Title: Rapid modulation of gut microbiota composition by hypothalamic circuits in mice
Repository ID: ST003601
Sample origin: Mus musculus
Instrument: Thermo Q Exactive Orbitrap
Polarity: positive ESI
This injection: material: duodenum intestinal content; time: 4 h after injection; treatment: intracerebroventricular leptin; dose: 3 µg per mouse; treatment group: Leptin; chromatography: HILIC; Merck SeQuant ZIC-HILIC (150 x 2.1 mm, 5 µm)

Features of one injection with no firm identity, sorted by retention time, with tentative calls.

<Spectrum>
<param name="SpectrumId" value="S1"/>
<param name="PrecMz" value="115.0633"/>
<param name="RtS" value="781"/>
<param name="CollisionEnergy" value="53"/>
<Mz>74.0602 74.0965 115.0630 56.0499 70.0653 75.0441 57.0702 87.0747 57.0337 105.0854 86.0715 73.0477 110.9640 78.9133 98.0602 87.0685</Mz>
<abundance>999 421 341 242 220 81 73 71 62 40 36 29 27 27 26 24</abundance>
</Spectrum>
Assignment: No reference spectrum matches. Formula: undetermined. Small ions: 75.0441 C3H7O2+, 74.0602 C3H8NO+, 70.0653 C4H8N+, 57.0702 C4H9+, 57.0337 C3H5O+, 56.0499 C3H6N+. The spectrum may be mixed.

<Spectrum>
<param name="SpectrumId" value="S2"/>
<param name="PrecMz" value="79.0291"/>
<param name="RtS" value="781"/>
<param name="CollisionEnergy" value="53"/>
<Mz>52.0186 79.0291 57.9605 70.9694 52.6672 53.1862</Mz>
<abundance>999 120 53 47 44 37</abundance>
<label>"C3H2N+ loss of HCN" "C4H3N2+ precursor" "" "" "" ""</label>
</Spectrum>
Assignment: C4H3N2+; most likely C4H2N2 as [M+H]+. No structure assigned. Confidence 0.75.
Ranked candidates for C4H2N2 [M+H]+: fumaronitrile, N#CC=CC#N 13%; 2,6-diazabicyclo[2.2.0]hexa-1(6),2,4-triene, c1nc2ncc1-2 3%; other 84%

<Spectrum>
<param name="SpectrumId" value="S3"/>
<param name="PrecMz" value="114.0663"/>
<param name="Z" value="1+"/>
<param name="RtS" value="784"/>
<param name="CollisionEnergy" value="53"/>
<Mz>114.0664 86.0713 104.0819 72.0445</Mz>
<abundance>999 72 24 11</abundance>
<label>"C4H8N3O+ precursor" "C3H8N3+ loss of CO" "" "C3H6NO+ loss of CH2N2"</label>
</Spectrum>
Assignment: [M+H]+ of C4H7N3O, probably Creatinine, CN1CC(=O)NC1=N. Confidence 0.71.
Ranked candidates: Creatinine, CN1CC(=O)NC1=N as [M+H]+ 71%; Creatine, CN(CC(=O)O)C(=N)N as [M+H-H2O]+ 5%; other 24%

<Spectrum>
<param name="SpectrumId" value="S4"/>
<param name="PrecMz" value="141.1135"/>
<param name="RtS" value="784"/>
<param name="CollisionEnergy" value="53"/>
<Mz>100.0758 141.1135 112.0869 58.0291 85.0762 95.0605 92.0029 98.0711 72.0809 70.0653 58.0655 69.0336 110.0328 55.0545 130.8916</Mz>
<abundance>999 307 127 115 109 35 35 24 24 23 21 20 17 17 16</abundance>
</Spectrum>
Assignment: Ion formula C6H13N4+; adduct and structure open.

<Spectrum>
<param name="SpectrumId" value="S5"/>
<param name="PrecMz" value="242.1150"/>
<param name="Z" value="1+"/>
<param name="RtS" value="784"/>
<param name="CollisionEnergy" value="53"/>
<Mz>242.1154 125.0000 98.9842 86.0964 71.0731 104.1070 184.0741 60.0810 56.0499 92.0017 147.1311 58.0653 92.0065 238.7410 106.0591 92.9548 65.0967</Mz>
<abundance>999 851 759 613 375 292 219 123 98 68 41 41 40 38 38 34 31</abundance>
<label>"C8H21NO5P+ precursor" "C2H6O4P+" "H4O4P+" "C5H12N+" "" "C5H14NO+" "C5H15NO4P+ loss of C3H6O" "C3H10N+" "C3H6N+" "" "" "C3H8N+" "" "" "" "" ""</label>
</Spectrum>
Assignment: C8H21NO5P+; most likely C8H21NO5P as [M]+. No structure assigned. Confidence 0.72.
Ranked candidates: C[N+](C)(C)CCOP(=O)(O)OCCCO as [M]+ 30%; CC(O)COP(=O)([O-])OCC[N+](C)(C)C as [M+H]+ (in silico) 9%; other 61%

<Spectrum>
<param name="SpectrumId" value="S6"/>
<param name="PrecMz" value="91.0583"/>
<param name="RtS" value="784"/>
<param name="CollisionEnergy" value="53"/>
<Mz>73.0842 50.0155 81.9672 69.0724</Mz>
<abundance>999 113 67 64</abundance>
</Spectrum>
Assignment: Ion formula C3H8NO2+; adduct and structure open. What was isolated is the M+1 isotope of that ion.

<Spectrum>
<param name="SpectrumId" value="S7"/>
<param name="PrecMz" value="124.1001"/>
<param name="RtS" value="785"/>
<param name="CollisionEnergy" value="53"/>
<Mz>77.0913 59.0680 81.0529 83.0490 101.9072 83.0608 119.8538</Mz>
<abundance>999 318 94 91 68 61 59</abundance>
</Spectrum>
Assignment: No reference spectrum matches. Formula: undetermined. Small ions: 83.0608 C4H7N2+.

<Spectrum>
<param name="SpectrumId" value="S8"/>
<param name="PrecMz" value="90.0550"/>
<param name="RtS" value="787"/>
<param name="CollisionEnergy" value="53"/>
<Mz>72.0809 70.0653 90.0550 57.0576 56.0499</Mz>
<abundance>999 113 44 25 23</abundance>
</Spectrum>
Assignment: Ion formula C3H8NO2+; adduct and structure open. Some main peaks are unassigned, so the spectrum may be mixed.

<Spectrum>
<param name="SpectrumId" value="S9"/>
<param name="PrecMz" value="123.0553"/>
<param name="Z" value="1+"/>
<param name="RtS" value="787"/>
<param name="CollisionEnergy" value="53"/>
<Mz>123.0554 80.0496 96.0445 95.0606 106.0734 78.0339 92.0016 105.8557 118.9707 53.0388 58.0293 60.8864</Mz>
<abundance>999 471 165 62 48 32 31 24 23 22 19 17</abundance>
<label>"C6H7N2O+ precursor" "C5H6N+ loss of HNCO" "C5H6NO+ loss of HCN" "C5H7N2+ loss of CO" "" "C5H4N+ loss of CH3NO" "" "" "" "C4H5+ loss of C2H2N2O" "" ""</label>
</Spectrum>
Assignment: [M+H]+ of C6H6N2O; best candidate, uncertain: Nicotinamide, NC(=O)c1cccnc1. Confidence 0.63.
Ranked candidates for C6H6N2O [M+H]+: Nicotinamide, NC(=O)c1cccnc1 63%; other 37%

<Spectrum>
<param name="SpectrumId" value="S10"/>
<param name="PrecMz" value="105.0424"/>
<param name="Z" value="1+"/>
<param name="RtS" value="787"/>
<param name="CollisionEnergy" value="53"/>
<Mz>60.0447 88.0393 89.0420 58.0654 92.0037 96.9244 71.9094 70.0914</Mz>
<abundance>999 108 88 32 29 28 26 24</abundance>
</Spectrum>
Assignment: Tentative composition C4H6N2Na+. Another ion of the same compound would help confirm this. Some main peaks are unassigned, so the spectrum may be mixed.

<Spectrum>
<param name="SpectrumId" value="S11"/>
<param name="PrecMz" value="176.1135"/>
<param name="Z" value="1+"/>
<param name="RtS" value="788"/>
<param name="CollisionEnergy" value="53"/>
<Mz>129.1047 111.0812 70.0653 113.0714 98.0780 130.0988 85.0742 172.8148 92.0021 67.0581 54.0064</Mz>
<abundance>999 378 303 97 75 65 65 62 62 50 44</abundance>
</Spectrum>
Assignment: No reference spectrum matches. Formula: undetermined.

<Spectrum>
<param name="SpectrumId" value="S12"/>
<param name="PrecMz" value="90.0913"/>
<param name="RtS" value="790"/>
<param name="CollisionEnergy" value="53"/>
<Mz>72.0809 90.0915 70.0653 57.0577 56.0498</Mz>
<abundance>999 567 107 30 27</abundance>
<label>"C4H10N+ loss of H2O" "C4H12NO+ precursor" "" "" ""</label>
</Spectrum>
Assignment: [M+H]+ of C4H11NO, probably Dimethylethanolamine, CN(C)CCO. Class: Organonitrogen compounds. Confidence 0.77. The spectrum may be mixed.
Ranked candidates for C4H11NO [M+H]+: Dimethylethanolamine, CN(C)CCO 77%; other 23%

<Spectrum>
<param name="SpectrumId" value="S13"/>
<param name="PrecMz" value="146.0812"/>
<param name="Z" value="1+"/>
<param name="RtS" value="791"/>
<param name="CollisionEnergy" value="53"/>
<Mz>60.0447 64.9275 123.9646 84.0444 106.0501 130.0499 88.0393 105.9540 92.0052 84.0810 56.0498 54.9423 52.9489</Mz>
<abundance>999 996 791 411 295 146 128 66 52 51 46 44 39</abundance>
<label>"C2H6NO+ loss of C4H6O2" "" "" "C4H6NO+ loss of C2H6O2" "C3H8NO3+ loss of C3H4" "C5H8NO3+ loss of CH4" "C3H6NO2+ loss of C3H6O" "" "" "C5H10N+ loss of CH2O3" "C3H6N+ loss of C3H6O3" "" ""</label>
</Spectrum>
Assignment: C6H12NO3+; most likely C6H11NO3 as [M+H]+. No structure assigned. Confidence 0.81.
Ranked candidates for C6H11NO3 [M+H]+: C=C(C)NC(CO)C(=O)O (in silico) 20%; 3-hydroxy-2-(prop-1-enylamino)propanoic acid, CC=CNC(CO)C(=O)O 6%; other 74%

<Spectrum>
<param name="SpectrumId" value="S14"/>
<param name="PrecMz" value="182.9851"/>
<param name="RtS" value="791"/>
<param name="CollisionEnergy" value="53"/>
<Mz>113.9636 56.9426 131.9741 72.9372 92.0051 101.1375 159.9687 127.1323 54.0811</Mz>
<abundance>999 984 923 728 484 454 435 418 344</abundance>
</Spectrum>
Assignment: Likely inorganic or metal-containing ion. Confidence 0.65.

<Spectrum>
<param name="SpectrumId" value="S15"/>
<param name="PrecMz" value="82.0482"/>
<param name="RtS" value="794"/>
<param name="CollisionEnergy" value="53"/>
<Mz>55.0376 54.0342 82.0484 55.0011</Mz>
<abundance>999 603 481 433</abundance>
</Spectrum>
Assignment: Ion formula C4H5N2+; adduct and structure open. What was isolated is the M+1 isotope of that ion.

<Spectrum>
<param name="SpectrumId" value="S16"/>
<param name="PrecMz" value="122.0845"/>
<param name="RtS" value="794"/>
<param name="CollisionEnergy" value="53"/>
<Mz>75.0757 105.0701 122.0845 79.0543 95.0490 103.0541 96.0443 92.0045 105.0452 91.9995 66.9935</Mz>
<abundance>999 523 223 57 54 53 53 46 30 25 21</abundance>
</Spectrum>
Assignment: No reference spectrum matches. Formula: undetermined. Small ions: 79.0543 C6H7+.

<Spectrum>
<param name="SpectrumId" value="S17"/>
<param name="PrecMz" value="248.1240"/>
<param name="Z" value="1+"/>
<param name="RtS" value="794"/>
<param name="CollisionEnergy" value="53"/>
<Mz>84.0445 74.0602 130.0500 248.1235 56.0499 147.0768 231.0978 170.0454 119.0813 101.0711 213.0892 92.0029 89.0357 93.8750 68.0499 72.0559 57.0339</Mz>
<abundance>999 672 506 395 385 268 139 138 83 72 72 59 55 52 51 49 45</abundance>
<label>"C4H6NO+" "C3H8NO+" "C5H8NO3+" "C9H18N3O5+ precursor" "C3H6N+" "C5H11N2O3+" "C9H15N2O5+ loss of NH3" "C7H8NO4+ loss of C2H10N2O" "C4H11N2O2+" "C4H9N2O+" "" "" "" "" "C4H6N+" "" "C3H5O+"</label>
</Spectrum>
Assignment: Tentatively H-thr-gln-oh, CC(O)C(N)C(=O)NC(CCC(N)=O)C(=O)O or a related isomer (C9H17N3O5, [M+H]+). Confidence 0.56.
Ranked candidates for C9H17N3O5 [M+H]+: H-thr-gln-oh, CC(O)C(N)C(=O)NC(CCC(N)=O)C(=O)O 56%; other 44%

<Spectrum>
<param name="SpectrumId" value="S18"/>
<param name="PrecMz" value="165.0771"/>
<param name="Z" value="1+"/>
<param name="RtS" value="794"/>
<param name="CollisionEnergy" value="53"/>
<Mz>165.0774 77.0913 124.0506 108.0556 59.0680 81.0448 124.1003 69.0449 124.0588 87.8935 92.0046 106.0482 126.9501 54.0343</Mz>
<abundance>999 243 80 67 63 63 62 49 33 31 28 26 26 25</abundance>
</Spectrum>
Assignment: Tentative composition C7H9N4O+.

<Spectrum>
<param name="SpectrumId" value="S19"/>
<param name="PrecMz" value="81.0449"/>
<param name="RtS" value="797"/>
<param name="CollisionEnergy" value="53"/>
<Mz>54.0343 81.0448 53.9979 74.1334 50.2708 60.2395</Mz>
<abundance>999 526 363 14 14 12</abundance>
<label>"C3H4N+ loss of HCN" "C4H5N2+ precursor" "" "" "" ""</label>
</Spectrum>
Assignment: C4H5N2+; most likely C4H4N2 as [M+H]+. No structure assigned. Confidence 0.88.
Ranked candidates for C4H4N2 [M+H]+: Pyrimidine, c1cncnc1 15%; Pyridazine, c1ccnnc1 7%; Pyrazine, c1cnccn1 7%; other 71%
